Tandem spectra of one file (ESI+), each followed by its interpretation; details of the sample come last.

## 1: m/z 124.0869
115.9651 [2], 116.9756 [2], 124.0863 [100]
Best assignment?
Composition C6H10N3+; not identified further. This scan alone may not settle the call. Retention 777 s.

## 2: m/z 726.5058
125.0001 [6] = C2H6O4P+, 146.9818 [9], 184.0735 [100] = C5H15NO4P+, 543.4406 [6] = C35H59O4+ (loss of C5H14NO4P), 685.4379 [9], 726.5027 [12] = C40H73NO8P+ precursor
What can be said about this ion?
Likely the lipid PC 32:4 (C40H72NO8P, [M+H]+). Confidence 0.72. Retention 778 s.

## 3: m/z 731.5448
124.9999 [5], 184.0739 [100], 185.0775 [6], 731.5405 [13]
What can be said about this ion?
Likely the lipid PC 32:2 (C40H76NO8P, [M+H]+). The selected precursor is its M+1 isotope peak. Confidence 0.80. Retention 784 s.

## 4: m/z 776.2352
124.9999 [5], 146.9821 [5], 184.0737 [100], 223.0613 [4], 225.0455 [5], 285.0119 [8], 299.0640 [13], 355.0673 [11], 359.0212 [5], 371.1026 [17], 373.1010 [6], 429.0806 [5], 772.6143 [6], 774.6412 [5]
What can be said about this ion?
Reads as siloxane background ion. This scan alone may not settle the call. Confidence 0.93. Retention 786 s.

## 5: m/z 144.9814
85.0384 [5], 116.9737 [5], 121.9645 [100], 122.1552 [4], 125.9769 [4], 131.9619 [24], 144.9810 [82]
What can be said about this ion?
Reads as inorganic or metal-containing ion. Confidence 0.80. Retention 791 s.

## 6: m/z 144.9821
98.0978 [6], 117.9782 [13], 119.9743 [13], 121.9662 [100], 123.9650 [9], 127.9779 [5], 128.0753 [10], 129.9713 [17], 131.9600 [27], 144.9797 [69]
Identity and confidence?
Reads as inorganic or metal-containing ion. Confidence 0.80. Retention 794 s.

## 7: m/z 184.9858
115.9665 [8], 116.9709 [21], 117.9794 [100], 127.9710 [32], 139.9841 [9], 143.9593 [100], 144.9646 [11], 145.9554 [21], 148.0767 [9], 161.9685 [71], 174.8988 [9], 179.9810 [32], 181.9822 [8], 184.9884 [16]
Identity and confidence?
Reads as inorganic or metal-containing ion. Confidence 0.80. Retention 794 s.

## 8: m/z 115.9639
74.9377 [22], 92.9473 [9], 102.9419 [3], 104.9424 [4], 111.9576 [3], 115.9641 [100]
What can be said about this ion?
Reads as inorganic or metal-containing ion. This scan alone may not settle the call. Confidence 0.78. Retention 795 s.

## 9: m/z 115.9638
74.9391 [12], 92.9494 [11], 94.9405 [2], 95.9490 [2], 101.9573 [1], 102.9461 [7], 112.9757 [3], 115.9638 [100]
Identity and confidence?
Reads as inorganic or metal-containing ion. Confidence 0.80. Retention 796 s.

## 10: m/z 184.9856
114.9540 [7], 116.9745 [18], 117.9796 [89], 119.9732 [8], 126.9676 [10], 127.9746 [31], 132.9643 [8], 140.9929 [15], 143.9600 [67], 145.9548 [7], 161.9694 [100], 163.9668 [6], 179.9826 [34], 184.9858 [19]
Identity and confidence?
Reads as inorganic or metal-containing ion. Confidence 0.80. Retention 796 s.

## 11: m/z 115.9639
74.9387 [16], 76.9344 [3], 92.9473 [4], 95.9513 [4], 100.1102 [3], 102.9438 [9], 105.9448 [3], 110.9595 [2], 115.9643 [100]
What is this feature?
Reads as inorganic or metal-containing ion. Confidence 0.80. Retention 797 s.

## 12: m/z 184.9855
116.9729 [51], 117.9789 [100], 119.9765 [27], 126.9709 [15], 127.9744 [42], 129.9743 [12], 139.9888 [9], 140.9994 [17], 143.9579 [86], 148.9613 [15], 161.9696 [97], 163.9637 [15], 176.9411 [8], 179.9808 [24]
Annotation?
Reads as inorganic or metal-containing ion. Confidence 0.80. Retention 797 s.

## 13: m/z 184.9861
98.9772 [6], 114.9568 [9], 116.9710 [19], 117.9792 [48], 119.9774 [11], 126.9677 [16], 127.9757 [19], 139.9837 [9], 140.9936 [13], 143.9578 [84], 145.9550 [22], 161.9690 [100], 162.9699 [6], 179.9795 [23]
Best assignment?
Reads as inorganic or metal-containing ion. Confidence 0.80. Retention 799 s.

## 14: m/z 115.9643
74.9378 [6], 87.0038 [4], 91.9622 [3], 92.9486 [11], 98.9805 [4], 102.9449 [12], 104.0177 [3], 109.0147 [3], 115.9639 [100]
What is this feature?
Reads as nickel adduct ion (NiC2H4NO+). Confidence 0.58. Retention 800 s.

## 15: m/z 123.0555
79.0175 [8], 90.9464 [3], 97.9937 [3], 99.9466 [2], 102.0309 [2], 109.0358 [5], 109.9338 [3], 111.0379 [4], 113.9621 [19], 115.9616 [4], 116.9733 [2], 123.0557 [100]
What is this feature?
Tentative composition C6H7N2O+. Retention 801 s.

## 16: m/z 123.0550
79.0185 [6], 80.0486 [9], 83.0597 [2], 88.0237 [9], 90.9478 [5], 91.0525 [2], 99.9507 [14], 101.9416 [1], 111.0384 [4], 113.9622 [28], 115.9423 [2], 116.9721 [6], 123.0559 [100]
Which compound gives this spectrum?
Tentative composition C6H7N2O+. Retention 802 s.

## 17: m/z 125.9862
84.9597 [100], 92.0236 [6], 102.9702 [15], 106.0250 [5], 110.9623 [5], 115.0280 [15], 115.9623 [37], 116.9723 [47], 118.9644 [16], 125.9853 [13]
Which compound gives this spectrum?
Reads as inorganic or metal-containing ion. Confidence 0.80. Retention 803 s.

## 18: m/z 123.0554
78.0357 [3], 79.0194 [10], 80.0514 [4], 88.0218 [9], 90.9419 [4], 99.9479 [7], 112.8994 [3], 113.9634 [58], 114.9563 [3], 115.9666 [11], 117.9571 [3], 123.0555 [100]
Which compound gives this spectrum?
Tentative composition C6H7N2O+. Retention 803 s.

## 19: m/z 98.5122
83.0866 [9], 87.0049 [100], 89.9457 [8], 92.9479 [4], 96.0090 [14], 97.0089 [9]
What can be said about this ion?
No annotation. Retention 804 s.

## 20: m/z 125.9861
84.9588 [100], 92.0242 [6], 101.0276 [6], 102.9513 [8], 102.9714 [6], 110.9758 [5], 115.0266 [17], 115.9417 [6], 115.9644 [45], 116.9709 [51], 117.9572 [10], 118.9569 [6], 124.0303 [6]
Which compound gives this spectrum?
Reads as inorganic or metal-containing ion. Confidence 0.80. Retention 804 s.

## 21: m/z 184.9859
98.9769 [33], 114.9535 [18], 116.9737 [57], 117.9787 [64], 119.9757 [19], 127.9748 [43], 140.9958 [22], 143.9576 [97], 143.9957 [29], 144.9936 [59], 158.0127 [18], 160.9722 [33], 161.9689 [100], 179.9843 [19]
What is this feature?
Reads as inorganic or metal-containing ion. This scan alone may not settle the call. Confidence 0.67. Retention 805 s.

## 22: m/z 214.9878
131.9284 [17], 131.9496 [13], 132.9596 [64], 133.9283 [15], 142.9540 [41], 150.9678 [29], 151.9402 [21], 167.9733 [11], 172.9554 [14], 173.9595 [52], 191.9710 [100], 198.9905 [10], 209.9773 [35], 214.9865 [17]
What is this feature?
Reads as inorganic or metal-containing ion. Confidence 0.80. Retention 805 s.

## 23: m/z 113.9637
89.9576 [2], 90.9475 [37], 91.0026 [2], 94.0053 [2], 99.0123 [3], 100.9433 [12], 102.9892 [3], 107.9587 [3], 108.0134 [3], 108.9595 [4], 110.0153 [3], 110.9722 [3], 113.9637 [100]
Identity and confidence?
Reads as inorganic or metal-containing ion. Confidence 0.80. Retention 806 s.

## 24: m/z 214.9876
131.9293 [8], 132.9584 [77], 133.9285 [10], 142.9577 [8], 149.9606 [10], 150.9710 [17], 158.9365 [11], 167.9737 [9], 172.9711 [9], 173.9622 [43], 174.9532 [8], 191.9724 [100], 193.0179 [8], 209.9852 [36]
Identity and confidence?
Reads as inorganic or metal-containing ion. Confidence 0.80. Retention 806 s.

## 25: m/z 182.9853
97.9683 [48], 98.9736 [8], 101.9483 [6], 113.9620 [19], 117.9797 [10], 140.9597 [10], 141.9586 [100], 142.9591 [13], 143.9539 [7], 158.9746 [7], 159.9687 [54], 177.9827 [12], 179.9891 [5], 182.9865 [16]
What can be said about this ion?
Reads as inorganic or metal-containing ion. Confidence 0.80. Retention 806 s.

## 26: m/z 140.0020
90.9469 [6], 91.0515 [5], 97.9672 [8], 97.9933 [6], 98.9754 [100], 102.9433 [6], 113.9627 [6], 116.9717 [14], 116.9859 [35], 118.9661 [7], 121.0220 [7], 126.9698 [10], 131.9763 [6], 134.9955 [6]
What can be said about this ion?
Reads as inorganic or metal-containing ion. Confidence 0.80. Retention 806 s.

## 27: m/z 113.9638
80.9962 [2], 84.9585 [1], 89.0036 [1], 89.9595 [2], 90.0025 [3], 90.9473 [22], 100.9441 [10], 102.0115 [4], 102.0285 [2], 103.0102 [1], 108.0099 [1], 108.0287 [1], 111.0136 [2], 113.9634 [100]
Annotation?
Reads as inorganic or metal-containing ion. Confidence 0.80. Retention 807 s.

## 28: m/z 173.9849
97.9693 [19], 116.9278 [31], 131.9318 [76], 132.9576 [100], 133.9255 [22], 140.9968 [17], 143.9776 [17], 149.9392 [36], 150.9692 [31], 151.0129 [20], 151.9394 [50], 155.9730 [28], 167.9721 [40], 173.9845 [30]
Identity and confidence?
Tentative composition C5H4NO4S+. This scan alone may not settle the call. Much of the strong signal is not assigned to this ion. Retention 807 s.

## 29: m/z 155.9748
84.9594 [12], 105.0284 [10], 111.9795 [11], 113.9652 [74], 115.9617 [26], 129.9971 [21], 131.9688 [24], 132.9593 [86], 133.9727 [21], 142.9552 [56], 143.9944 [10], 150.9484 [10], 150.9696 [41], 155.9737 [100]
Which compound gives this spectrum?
Reads as inorganic or metal-containing ion. This scan alone may not settle the call. Confidence 0.77. Retention 807 s.

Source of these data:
Organism or sample type: Mus musculus
MS platform: maXis
Sample metadata: health: autism spectrum disorder model
Study: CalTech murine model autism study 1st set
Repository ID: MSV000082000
